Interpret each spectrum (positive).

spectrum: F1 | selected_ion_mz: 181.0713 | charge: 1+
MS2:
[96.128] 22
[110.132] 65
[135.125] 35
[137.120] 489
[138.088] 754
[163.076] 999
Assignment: Ion formula probably C7H9N4O2+. A better scan would help confirm this. Some main peaks are unassigned, so the spectrum may be mixed. Elutes at 8.7 min.

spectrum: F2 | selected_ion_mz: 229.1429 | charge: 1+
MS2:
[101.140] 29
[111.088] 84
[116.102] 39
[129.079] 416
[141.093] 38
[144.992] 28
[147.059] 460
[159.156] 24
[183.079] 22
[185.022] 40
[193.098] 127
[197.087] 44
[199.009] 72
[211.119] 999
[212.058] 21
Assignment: Ion formula probably C12H21O4+. A better scan would help confirm this. Some main peaks are unassigned, so the spectrum may be mixed. Elutes at 8.7 min.

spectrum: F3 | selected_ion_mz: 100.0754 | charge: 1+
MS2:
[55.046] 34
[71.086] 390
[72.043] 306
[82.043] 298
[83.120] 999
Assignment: Ion formula C5H10NO+; adduct and structure open. A better scan would help confirm this. Some main peaks are unassigned, so the spectrum may be mixed. Elutes at 8.7 min.

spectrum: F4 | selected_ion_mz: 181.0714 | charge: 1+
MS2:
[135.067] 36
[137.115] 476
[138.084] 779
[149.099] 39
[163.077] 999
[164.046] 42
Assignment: Ion formula C7H9N4O2+; adduct and structure open. A better scan would help confirm this. Some main peaks are unassigned, so the spectrum may be mixed. Elutes at 8.7 min.

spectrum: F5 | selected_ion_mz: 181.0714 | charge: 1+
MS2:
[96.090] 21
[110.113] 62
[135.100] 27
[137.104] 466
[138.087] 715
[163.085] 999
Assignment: Ion formula probably C7H9N4O2+. A better scan would help confirm this. Some main peaks are unassigned, so the spectrum may be mixed. Elutes at 8.7 min.

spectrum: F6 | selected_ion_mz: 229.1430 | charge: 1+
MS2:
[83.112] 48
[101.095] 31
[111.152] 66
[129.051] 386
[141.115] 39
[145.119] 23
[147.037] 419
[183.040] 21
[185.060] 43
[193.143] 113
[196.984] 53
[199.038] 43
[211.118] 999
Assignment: Ion formula probably C12H21O4+. A better scan would help confirm this. Some main peaks are unassigned, so the spectrum may be mixed. Elutes at 8.7 min.

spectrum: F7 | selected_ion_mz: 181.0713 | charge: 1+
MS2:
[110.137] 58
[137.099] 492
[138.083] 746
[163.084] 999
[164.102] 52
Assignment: Ion formula probably C7H9N4O2+. A better scan would help confirm this. Some main peaks are unassigned, so the spectrum may be mixed. Elutes at 8.7 min.

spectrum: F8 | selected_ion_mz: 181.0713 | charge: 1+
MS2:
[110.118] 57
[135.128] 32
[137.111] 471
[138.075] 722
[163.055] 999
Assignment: Ion formula probably C7H9N4O2+. A better scan would help confirm this. Some main peaks are unassigned, so the spectrum may be mixed. Elutes at 8.7 min.

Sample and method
Source: Homo sapiens
MS platform: LTQ Orbitrap Velos (Thermo Scientific)
Preparation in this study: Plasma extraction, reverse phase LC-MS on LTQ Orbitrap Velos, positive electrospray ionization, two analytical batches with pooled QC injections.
Sample: material: maternal plasma
Data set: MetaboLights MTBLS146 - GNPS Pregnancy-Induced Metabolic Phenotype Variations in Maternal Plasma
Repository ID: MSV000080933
